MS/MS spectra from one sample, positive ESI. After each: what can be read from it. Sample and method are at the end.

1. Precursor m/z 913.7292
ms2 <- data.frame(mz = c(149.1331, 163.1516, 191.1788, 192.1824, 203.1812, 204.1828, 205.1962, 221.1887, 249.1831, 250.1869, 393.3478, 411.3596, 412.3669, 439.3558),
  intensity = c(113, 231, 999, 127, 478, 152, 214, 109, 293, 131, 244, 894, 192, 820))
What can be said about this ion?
Ion formula probably C60H97O6+. Another ion of the same compound would help confirm this. Eluted at 435 s.

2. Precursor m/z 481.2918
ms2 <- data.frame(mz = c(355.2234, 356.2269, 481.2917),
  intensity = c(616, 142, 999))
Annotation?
Likely formula C28H42O5 ([M+Na]+, ion C28H42NaO5+). (p = 0.79). Eluted at 437 s.
Fragment ions: m/z 481.2917 precursor; m/z 355.2234 C21H32NaO3+
Structure candidates for C28H42O5 [M+Na]+, most likely first: 0.30 Chaxine B, CC(C)C(C)C=CC(C)C1CCC2C(=CC(=O)OC3(C)CCC(O)CC3=O)C(=O)CCC21C; 0.03 CC(C)C(C)C=CC(C)C1CCC2C(=CC(=O)OC3CCC(C)(O)C(=O)C3)C(=O)CCC21C; 0.67 something else

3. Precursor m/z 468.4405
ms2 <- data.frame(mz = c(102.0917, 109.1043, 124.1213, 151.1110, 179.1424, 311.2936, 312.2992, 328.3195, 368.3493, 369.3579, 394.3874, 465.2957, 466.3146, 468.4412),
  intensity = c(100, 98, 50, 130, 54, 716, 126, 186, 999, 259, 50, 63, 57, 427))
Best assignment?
Ion formula probably C29H58NO3+. This spectrum alone may not be enough to confirm it. Eluted at 438 s.

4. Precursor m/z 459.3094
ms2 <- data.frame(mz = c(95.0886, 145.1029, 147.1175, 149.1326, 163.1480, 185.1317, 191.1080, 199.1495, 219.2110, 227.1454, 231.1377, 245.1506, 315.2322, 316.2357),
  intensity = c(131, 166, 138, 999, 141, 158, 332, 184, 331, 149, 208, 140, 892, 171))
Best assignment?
Likely formula C28H42O5 ([M+H]+, ion C28H43O5+). (p = 0.83). Eluted at 439 s.
Fragment ions: m/z 315.2322 C21H31O2+; m/z 231.1377 C15H19O2+; m/z 219.2110 C16H27+; m/z 199.1495 C15H19+; m/z 191.1080 C12H15O2+; m/z 163.1480 C12H19+; m/z 149.1326 C11H17+; m/z 147.1175 C11H15+
Structure candidates for C28H42O5 [M+H]+, most likely first: 0.19 Chaxine B, CC(C)C(C)C=CC(C)C1CCC2C(=CC(=O)OC3(C)CCC(O)CC3=O)C(=O)CCC21C; 0.81 something else

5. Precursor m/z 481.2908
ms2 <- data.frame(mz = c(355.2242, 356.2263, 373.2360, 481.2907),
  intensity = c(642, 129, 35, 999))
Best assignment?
Likely formula C28H42O5 ([M+Na]+, ion C28H42NaO5+). Likely class: Prenol lipids. (p = 0.84). Eluted at 440 s.
Fragment ions: m/z 481.2907 precursor; m/z 355.2242 C21H32NaO3+
Structure candidates for C28H42O5 [M+Na]+, most likely first: 0.30 Chaxine B, CC(C)C(C)C=CC(C)C1CCC2C(=CC(=O)OC3(C)CCC(O)CC3=O)C(=O)CCC21C; 0.05 CC(C)C(C)C=CC(C)C1CCC2C(=CC(=O)OC3CCC(C)(O)C(=O)C3)C(=O)CCC21C; 0.65 something else

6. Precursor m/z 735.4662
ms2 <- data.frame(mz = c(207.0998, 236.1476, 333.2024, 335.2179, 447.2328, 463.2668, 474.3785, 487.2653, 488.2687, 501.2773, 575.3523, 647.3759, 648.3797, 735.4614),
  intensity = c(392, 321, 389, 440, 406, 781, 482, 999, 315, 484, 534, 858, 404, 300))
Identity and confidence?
Ion formula probably C39H68NaO11+. Eluted at 440 s.

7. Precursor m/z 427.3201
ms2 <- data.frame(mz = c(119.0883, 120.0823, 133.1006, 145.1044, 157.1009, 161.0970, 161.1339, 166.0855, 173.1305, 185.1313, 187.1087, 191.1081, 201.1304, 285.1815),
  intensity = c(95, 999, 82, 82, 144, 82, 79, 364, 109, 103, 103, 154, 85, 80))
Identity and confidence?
Low-mass fragments fit 157.1009 C12H13+, 133.1006 C10H13+. Eluted at 443 s.

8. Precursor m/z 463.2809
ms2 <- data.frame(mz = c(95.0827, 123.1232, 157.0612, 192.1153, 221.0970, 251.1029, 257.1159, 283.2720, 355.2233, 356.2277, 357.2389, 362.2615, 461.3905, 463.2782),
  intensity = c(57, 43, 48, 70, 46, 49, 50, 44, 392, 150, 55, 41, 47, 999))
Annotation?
Low-mass fragments fit 157.0612 C6H9N2O3+. Eluted at 452 s.

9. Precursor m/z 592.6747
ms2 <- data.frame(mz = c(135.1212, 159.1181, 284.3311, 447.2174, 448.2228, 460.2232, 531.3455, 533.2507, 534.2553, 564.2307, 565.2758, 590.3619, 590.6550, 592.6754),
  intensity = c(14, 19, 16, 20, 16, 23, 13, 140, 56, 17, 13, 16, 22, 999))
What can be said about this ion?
Ion formula C41H86N+; adduct and structure open. This scan alone may not settle the call. Eluted at 454 s.

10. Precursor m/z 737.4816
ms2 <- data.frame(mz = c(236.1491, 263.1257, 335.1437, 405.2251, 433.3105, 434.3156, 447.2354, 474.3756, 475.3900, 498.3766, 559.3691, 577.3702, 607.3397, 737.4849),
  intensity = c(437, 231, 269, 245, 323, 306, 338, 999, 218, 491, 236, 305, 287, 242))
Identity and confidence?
No confident match or formula. Eluted at 455 s.

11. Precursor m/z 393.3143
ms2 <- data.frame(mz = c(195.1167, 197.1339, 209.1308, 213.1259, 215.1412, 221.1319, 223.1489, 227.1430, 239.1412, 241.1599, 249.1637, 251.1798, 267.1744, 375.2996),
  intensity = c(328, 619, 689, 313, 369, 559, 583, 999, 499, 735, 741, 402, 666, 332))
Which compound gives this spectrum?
Ion formula probably C28H41O+. (p = 0.80). Eluted at 456 s.
Fragment ions: m/z 267.1744 C19H23O+; m/z 251.1798 C19H23+; m/z 249.1637 C19H21+; m/z 241.1599 C17H21O+; m/z 227.1430 C16H19O+; m/z 223.1489 C17H19+; m/z 221.1319 C17H17+; m/z 197.1339 C15H17+; m/z 195.1167 C15H15+

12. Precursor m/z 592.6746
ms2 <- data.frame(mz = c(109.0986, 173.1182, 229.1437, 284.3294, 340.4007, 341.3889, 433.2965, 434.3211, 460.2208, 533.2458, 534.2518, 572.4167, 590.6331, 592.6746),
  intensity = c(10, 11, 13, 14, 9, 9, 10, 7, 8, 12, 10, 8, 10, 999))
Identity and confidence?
Ion formula probably C41H86N+. This scan alone may not settle the call. Eluted at 458 s.

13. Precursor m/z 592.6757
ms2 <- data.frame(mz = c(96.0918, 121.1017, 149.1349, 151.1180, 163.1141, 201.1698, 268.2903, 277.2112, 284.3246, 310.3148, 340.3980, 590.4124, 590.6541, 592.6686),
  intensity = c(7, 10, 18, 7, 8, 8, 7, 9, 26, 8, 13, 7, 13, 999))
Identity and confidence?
Low-mass fragments fit 121.1017 C9H13+. Eluted at 465 s.

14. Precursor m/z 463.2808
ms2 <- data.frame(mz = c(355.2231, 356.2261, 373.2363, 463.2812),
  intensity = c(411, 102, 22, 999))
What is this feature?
Likely formula C28H40O4 ([M+Na]+, ion C28H40NaO4+). (p = 0.76). Eluted at 466 s.
Fragment ions: m/z 463.2812 precursor; m/z 355.2231 C21H32NaO3+
Structure candidates for C28H40O4 [M+Na]+, most likely first: 0.48 Jiangxienone, CC(C)C(C)C=CC(C)C1CCC2C(=CC(=O)OC3(C)CCC=CC3=O)C(=O)CCC21C; 0.52 something else

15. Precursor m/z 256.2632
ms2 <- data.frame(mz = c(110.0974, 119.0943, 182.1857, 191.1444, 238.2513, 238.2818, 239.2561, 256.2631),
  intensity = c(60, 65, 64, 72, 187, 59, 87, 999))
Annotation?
Ion formula probably C16H34NO+. Eluted at 476 s.

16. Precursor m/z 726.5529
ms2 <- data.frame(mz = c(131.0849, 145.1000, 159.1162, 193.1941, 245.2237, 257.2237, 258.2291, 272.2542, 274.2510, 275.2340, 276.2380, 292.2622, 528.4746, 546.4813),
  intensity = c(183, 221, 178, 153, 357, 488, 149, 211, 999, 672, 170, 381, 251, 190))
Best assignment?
Ion formula C41H76NO9+; adduct and structure open. Eluted at 483 s.

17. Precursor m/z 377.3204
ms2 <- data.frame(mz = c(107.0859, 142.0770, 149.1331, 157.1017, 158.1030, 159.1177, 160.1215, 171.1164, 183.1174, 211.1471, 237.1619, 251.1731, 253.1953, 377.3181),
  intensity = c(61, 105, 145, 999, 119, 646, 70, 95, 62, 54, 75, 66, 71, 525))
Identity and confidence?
Tentative formulas, best first: C28H41+ (score 0.75, explains 72%). If C28H41+: fragment formulas: 253.1953 C19H25+, 183.1174 C14H15+, 171.1164 C13H15+, 159.1177 C12H15+, 157.1017 C12H13+, 149.1331 C11H17+, 107.0859 C8H11+. Eluted at 483 s.

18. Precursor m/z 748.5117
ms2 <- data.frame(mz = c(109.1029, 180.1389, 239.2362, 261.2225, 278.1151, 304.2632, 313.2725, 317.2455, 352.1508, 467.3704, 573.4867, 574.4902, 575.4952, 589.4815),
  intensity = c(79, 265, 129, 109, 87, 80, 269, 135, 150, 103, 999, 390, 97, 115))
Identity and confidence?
Likely formula C39H74NO10P ([M+H]+, ion C39H75NO10P+). Likely class: Glycerophospholipids. (p = 0.78). Eluted at 490 s.
Fragment ions: m/z 589.4815 C37H65O5+; m/z 573.4867 C37H65O4+; m/z 352.1508 C14H27NO7P+; m/z 313.2725 C19H37O3+; m/z 304.2632 C20H34NO+; m/z 278.1151 C11H21NO5P+; m/z 261.2225 C18H29O+; m/z 239.2362 C16H31O+; m/z 180.1389 C11H18NO+

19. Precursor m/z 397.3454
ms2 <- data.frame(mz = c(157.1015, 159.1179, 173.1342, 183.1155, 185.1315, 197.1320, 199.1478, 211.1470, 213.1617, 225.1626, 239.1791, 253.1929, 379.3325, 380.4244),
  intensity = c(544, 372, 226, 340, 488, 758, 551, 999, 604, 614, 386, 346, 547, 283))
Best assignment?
Ion formula probably C28H45O+. Another ion of the same compound would help confirm this. Eluted at 498 s.

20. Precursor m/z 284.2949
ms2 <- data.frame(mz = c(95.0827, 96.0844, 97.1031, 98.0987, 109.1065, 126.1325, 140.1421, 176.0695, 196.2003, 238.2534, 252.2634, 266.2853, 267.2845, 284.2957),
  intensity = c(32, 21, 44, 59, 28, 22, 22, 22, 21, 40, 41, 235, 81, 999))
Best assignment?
Ion formula C18H38NO+; adduct and structure open. This scan alone may not settle the call. Eluted at 508 s.

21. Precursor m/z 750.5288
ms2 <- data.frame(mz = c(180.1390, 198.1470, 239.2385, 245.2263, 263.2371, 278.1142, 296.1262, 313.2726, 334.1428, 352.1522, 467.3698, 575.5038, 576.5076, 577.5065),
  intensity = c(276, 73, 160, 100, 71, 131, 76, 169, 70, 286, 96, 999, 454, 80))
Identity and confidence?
Ion formula probably C39H77NO10P+. This scan alone may not settle the call. (p = 0.82). Eluted at 509 s.
Fragment ions: m/z 575.5038 C37H67O4+; m/z 352.1522 C14H27NO7P+; m/z 313.2726 C19H37O3+; m/z 296.1262 C11H23NO6P+; m/z 278.1142 C11H21NO5P+; m/z 263.2371 C18H31O+; m/z 245.2263 C18H29+; m/z 239.2385 C16H31O+; m/z 180.1390 C11H18NO+

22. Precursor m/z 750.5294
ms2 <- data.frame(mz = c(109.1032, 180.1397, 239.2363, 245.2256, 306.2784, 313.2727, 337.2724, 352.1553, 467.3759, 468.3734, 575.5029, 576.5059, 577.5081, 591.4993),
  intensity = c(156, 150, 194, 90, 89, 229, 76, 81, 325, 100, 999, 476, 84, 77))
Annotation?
Ion formula probably C39H77NO10P+. Eluted at 513 s.
Fragment ions: m/z 591.4993 C37H67O5+; m/z 575.5029 C37H67O4+; m/z 467.3759 C28H51O5+; m/z 337.2724 C21H37O3+; m/z 313.2727 C19H37O3+; m/z 306.2784 C20H36NO+; m/z 245.2256 C18H29+; m/z 239.2363 C16H31O+

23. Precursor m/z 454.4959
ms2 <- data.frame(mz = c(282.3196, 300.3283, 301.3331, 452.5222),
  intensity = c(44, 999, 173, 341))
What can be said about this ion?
Ion formula probably C30H64NO+. (p = 0.81). Eluted at 521 s.
Fragment ions: m/z 300.3283 C19H42NO+

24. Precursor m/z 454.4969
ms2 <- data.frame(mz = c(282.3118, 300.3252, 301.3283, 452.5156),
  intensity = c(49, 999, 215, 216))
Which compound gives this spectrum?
Ion formula probably C30H64NO+. (p = 0.81). Eluted at 526 s.
Fragment ions: m/z 300.3252 C19H42NO+

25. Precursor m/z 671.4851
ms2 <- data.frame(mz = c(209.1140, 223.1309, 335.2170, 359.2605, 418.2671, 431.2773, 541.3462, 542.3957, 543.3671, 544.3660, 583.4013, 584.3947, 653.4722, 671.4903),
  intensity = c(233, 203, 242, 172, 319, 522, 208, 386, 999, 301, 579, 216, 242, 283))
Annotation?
Unknown. Eluted at 534 s.

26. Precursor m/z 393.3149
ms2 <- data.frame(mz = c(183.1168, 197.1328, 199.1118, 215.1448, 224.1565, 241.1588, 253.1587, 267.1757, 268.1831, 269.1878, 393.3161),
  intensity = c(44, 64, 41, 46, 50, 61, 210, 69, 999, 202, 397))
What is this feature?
Ion formula probably C28H41O+. This scan alone may not settle the call. (p = 0.73). Eluted at 538 s.
Fragment ions: m/z 393.3161 precursor; m/z 268.1831 C19H24O+•; m/z 267.1757 C19H23O+; m/z 253.1587 C18H21O+; m/z 241.1588 C17H21O+; m/z 199.1118 C14H15O+; m/z 197.1328 C15H17+; m/z 183.1168 C14H15+
Structure candidates, most likely first: 0.14 1alpha,25-dihydroxyvitamin D2, C=C1C(=CC=C2CCCC3(C)C2CCC3C(C)C=CC(C)C(C)(C)O)CC(O)CC1O as [M+H-2H2O]+; 0.04 ergosta-7,9(11),22-trien-3beta,5beta,6beta-triol, CC(C)C(C)C=CC(C)C1CCC2C3=CC(O)C4(O)CC(O)CCC4(C)C3=CCC21C as [M+H-2H2O]+; 0.03 C=C(C=CC(C)C1CCC2C3=CC=C4CCCCC4(C)C3CCC21C)C(C)C=O as [M+H]+; 0.79 something else

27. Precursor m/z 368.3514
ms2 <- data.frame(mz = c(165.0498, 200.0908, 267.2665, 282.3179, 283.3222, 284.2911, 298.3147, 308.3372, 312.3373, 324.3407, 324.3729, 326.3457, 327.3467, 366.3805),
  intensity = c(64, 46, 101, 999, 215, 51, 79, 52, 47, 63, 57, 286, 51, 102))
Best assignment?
Ion formula probably C23H46NO2+. This scan alone may not settle the call. Eluted at 545 s.

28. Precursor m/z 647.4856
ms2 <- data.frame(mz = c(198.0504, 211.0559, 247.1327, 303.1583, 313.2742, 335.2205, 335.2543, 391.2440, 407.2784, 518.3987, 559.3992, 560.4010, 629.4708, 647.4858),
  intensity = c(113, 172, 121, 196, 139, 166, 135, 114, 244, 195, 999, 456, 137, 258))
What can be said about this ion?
Ion formula probably C37H68NaO7+. Eluted at 548 s.
Fragment ions: m/z 647.4858 precursor; m/z 559.3992 C32H56NaO6+ loss of C5H12O; m/z 391.2440 C21H36NaO5+; m/z 313.2742 C19H37O3+; m/z 247.1327 C15H19O3+

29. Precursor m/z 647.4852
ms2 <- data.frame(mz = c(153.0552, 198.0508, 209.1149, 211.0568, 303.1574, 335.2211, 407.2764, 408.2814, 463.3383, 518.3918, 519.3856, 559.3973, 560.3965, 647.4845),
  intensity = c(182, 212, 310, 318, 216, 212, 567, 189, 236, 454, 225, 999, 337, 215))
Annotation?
Ion formula probably C37H68NaO7+. Eluted at 549 s.
Fragment ions: m/z 647.4845 precursor; m/z 559.3973 C32H56NaO6+ loss of C5H12O; m/z 463.3383 C26H48NaO5+; m/z 407.2764 C22H40NaO5+; m/z 303.1574 C16H24NaO4+; m/z 209.1149 C10H18NaO3+; m/z 153.0552 C8H9O3+

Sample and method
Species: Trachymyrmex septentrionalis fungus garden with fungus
Instrument: maXis
Material: fungus garden
Strain: JKS1884
Method: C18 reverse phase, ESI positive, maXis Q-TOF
Extract: dichloromethane-methanol 2:1
Study: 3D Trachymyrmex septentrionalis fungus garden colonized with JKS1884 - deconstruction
